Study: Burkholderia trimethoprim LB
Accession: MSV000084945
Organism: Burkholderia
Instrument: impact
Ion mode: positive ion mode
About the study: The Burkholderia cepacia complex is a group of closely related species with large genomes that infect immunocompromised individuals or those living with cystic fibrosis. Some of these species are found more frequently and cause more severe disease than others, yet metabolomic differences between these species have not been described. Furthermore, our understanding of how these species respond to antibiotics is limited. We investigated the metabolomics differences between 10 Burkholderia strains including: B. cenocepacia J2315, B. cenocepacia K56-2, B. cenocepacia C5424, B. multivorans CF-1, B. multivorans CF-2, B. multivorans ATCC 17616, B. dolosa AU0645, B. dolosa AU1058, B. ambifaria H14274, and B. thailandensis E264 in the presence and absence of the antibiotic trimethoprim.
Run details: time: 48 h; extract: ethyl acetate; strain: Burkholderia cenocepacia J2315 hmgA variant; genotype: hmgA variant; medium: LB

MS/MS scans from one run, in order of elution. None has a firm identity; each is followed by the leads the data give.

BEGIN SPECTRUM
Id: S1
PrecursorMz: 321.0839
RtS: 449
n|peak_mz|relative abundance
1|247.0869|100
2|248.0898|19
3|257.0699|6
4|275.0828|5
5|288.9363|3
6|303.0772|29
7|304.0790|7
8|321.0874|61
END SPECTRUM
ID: Likely formula C18H12N2O4 ([M+H]+, ion C18H13N2O4+).
Fragment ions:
- 247.0869 C16H11N2O+ (loss of C2H2O3)
- 257.0699 C17H9N2O+ (loss of CH2O2 + H2O)
- 275.0828 C17H11N2O2+ (loss of CH2O2)
- 303.0772 C18H11N2O3+ (loss of H2O)
- 321.0874 C18H13N2O4+ precursor

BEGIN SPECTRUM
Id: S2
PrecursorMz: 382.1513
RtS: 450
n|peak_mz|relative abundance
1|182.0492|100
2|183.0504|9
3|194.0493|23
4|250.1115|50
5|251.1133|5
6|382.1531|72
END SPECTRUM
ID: [M+H]+ of C16H23N5O4S, probably CSc1nc(NCC=C(C)C)c2ncn(C3OC(CO)C(O)C3O)c2n1. Likely class: Purine nucleosides.
Structure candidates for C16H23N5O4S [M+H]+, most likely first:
- CSc1nc(NCC=C(C)C)c2ncn(C3OC(CO)C(O)C3O)c2n1 0.77
- not listed 0.23
Fragment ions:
- 182.0492 C6H8N5S+
- 194.0493 C7H8N5S+
- 250.1115 C11H16N5S+ from *n1cnc2c(NCC=C(C)C)nc(SC)nc21
- 382.1531 C16H24N5O4S+ precursor

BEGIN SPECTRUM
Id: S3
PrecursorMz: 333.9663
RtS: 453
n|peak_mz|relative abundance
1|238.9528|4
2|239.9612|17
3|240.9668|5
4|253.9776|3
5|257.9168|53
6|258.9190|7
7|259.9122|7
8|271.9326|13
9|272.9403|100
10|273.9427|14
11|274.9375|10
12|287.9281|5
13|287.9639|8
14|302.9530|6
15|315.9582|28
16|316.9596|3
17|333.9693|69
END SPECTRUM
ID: Reads as inorganic or metal-containing ion.

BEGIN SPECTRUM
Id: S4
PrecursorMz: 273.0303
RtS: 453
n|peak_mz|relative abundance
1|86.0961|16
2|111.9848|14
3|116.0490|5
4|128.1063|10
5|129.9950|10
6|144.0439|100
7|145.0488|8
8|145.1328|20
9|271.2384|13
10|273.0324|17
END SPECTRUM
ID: [M+H]+ of C13H8N2O3S, probably Indolokine A5, O=C(O)c1csc(C(=O)c2c[nH]c3ccccc23)n1. Likely class: Indoles and derivatives.
Structure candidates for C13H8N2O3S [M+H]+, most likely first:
- Indolokine A5, O=C(O)c1csc(C(=O)c2c[nH]c3ccccc23)n1 0.72
- 1H-indole-3-carbonyl 1,3-thiazole-4-carboxylate, O=C(OC(=O)c1c[nH]c2ccccc12)c1cscn1 0.03
- not listed 0.25
Fragment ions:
- 111.9848 C4H2NOS+
- 116.0490 C8H6N+ from *c1c[nH]c2ccccc12
- 129.9950 C4H4NO2S+ from *c1nc(C(=O)O)cs1
- 144.0439 C9H6NO+ from *C(=O)c1c[nH]c2ccccc12
- 273.0324 C13H9N2O3S+ precursor

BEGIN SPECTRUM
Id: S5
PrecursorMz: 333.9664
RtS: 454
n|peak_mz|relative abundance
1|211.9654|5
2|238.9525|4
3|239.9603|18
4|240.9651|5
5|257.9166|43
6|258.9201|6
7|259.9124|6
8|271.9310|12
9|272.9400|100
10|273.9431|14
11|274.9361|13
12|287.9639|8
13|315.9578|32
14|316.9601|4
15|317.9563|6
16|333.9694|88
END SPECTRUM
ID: Reads as inorganic or metal-containing ion.

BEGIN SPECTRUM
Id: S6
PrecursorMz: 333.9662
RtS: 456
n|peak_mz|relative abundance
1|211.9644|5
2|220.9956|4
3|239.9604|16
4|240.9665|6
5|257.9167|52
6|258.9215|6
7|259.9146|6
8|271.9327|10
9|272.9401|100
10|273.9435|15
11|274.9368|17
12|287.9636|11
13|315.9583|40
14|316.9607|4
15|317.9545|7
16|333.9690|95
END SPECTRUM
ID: Reads as inorganic or metal-containing ion.

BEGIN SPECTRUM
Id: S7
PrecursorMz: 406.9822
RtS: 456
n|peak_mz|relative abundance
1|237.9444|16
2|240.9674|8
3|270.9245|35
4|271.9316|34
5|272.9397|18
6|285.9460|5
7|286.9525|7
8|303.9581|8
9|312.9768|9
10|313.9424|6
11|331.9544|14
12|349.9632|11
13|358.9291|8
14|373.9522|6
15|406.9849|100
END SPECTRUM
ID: Reads as inorganic or metal-containing ion.

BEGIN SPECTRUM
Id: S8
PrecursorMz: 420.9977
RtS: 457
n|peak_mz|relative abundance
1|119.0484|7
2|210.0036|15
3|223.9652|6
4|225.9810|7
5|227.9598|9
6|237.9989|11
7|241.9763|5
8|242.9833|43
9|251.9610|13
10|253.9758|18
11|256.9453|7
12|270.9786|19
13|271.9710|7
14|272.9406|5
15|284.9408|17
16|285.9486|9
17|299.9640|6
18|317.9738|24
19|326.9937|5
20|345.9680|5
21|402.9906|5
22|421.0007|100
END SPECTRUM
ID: Reads as inorganic or metal-containing ion.

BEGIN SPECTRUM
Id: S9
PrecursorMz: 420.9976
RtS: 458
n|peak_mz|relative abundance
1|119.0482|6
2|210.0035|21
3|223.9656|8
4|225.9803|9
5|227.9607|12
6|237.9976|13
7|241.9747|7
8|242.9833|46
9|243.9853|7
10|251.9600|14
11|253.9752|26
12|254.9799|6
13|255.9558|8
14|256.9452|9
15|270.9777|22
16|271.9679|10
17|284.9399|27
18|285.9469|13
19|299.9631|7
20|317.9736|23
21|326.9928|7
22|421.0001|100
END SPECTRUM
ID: Reads as inorganic or metal-containing ion.

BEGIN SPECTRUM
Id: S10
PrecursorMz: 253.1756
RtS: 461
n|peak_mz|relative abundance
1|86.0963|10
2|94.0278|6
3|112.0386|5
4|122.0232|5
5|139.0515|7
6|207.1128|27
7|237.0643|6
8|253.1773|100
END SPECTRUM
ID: Fragments with one fitting formula: 86.0963 C5H12N+. Commonly read as 86.0963 (leucine or isoleucine immonium), though other structures fit. No confident formula. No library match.

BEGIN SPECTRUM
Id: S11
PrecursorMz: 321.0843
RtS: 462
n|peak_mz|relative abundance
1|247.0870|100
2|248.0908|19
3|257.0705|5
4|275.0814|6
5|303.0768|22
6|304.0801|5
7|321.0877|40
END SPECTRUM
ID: Likely formula C18H12N2O4 ([M+H]+, ion C18H13N2O4+).
Fragment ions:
- 247.0870 C16H11N2O+ (loss of C2H2O3)
- 257.0705 C17H9N2O+ (loss of CH2O2 + H2O)
- 275.0814 C17H11N2O2+ (loss of CH2O2)
- 303.0768 C18H11N2O3+ (loss of H2O)
- 321.0877 C18H13N2O4+ precursor

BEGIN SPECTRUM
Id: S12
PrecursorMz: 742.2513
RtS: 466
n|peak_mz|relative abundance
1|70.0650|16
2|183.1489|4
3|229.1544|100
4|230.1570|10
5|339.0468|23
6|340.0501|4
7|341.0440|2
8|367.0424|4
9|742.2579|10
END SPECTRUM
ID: Candidate ion formulas, none certain: C25H48N3O20S+, score 0.85. If C25H48N3O20S+: fragment formulas: 229.1544 C11H21N2O3+, 183.1489 C10H19N2O+, 70.0650 C4H8N+. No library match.

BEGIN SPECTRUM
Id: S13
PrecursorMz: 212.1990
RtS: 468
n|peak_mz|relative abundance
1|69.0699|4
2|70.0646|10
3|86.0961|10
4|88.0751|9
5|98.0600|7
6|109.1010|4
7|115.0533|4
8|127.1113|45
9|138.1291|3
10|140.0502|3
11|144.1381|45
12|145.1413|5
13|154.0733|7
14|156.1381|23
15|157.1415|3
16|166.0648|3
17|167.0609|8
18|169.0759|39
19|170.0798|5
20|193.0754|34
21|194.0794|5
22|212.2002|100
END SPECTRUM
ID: Tentative composition C13H26NO+.
Structure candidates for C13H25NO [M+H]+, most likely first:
- C=CCCCNC(=O)CCCCCCC (in silico) 0.12
- not listed 0.88
Fragment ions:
- 69.0699 C5H9+
- 70.0646 C4H8N+
- 86.0961 C5H12N+
- 88.0751 C4H10NO+
- 98.0600 C5H8NO+
- 109.1010 C8H13+
- 127.1113 C8H15O+ (loss of C5H11N)
- 144.1381 C8H18NO+ (loss of C5H8)
- 156.1381 C9H18NO+ (loss of C4H8)
- 212.2002 C13H26NO+ precursor

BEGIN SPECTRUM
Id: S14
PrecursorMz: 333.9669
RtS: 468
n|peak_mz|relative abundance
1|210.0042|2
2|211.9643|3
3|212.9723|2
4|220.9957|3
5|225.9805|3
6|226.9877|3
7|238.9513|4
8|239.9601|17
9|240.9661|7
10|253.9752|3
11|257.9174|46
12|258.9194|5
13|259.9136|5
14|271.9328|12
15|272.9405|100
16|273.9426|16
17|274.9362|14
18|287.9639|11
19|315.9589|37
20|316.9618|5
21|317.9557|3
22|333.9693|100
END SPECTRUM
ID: Reads as inorganic or metal-containing ion.

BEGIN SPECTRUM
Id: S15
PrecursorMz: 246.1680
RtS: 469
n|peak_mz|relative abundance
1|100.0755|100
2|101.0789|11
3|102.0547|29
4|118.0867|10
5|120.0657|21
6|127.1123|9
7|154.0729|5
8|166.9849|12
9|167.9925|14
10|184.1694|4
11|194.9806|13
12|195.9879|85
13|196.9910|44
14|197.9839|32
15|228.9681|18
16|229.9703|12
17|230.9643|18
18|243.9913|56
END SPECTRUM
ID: The ion is C12H24NO4+. Much of the strong signal is not assigned to this ion.

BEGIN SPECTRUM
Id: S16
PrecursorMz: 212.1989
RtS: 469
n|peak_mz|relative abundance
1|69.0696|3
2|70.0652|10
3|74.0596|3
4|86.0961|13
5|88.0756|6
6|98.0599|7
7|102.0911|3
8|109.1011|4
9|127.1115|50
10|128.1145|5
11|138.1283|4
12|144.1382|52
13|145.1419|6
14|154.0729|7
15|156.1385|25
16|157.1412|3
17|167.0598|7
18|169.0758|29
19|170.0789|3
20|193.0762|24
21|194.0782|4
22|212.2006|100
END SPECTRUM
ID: Tentative composition C13H26NO+.
Structure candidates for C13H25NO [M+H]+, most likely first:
- C=CCCCNC(=O)CCCCCCC (in silico) 0.12
- not listed 0.88
Fragment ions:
- 69.0696 C5H9+
- 70.0652 C4H8N+
- 74.0596 C3H8NO+
- 86.0961 C5H12N+
- 88.0756 C4H10NO+
- 98.0599 C5H8NO+
- 102.0911 C5H12NO+
- 109.1011 C8H13+
- 127.1115 C8H15O+ (loss of C5H11N)
- 138.1283 C9H16N+ (loss of C4H10O)
- 144.1382 C8H18NO+ (loss of C5H8)
- 156.1385 C9H18NO+ (loss of C4H8)
- 212.2006 C13H26NO+ precursor

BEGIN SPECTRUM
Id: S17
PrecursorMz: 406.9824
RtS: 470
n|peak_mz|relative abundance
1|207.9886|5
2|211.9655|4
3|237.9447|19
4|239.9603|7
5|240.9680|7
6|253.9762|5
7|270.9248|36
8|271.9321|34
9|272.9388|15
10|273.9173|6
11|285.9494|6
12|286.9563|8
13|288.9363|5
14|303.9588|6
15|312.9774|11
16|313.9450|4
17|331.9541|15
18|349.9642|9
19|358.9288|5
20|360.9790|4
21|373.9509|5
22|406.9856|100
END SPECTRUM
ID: Reads as inorganic or metal-containing ion.

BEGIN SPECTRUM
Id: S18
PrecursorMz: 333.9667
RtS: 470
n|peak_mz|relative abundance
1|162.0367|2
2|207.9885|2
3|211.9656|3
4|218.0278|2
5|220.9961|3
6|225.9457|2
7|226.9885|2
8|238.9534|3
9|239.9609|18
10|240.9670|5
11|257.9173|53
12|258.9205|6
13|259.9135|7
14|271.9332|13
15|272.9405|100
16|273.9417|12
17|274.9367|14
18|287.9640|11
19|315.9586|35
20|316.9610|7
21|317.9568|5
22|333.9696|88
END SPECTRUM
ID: Reads as inorganic or metal-containing ion.

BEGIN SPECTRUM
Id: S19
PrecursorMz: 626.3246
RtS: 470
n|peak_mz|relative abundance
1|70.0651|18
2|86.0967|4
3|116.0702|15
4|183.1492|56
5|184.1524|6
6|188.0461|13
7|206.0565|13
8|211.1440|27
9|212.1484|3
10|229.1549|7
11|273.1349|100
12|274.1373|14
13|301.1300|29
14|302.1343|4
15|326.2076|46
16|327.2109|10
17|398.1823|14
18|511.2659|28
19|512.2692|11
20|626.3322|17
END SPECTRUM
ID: Likely formula C31H43N7O7 ([M+H]+, ion C31H44N7O7+).
Fragment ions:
- 70.0651 C4H8N+
- 116.0702 C5H10NO2+
- 183.1492 C10H19N2O+
- 188.0461 C9H6N3O2+
- 206.0565 C9H8N3O3+
- 211.1440 C11H19N2O2+
- 229.1549 C11H21N2O3+
- 273.1349 C14H17N4O2+
- 301.1300 C15H17N4O3+
- 398.1823 C20H24N5O4+
- 626.3322 C31H44N7O7+ precursor

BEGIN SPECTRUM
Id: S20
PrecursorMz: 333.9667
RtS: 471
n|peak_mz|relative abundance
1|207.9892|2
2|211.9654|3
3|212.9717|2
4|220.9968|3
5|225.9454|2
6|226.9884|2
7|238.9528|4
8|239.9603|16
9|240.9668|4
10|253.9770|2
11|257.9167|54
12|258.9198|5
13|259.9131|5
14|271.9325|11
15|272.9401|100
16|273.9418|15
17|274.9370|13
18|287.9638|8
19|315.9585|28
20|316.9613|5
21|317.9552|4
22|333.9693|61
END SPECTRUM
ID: Reads as inorganic or metal-containing ion.

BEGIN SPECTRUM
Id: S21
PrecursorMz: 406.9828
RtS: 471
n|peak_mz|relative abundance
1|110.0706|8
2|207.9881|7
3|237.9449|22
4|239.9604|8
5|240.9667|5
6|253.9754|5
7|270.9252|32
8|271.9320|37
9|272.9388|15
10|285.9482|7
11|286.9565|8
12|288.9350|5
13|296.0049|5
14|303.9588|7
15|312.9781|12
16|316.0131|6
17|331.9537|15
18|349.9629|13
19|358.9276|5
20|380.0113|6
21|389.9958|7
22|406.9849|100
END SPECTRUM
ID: Reads as inorganic or metal-containing ion.

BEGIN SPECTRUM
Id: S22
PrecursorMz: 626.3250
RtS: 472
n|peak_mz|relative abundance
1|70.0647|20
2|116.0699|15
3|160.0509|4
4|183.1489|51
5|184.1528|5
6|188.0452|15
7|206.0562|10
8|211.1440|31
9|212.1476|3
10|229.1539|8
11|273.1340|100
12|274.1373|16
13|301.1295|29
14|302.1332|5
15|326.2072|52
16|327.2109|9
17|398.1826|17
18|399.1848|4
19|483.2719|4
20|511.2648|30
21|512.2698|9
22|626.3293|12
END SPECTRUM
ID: Likely formula C31H43N7O7 ([M+H]+, ion C31H44N7O7+).
Fragment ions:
- 70.0647 C4H8N+
- 116.0699 C5H10NO2+
- 183.1489 C10H19N2O+
- 188.0452 C9H6N3O2+
- 206.0562 C9H8N3O3+
- 211.1440 C11H19N2O2+
- 229.1539 C11H21N2O3+
- 398.1826 C20H24N5O4+
- 511.2648 C26H35N6O5+
- 626.3293 C31H44N7O7+ precursor
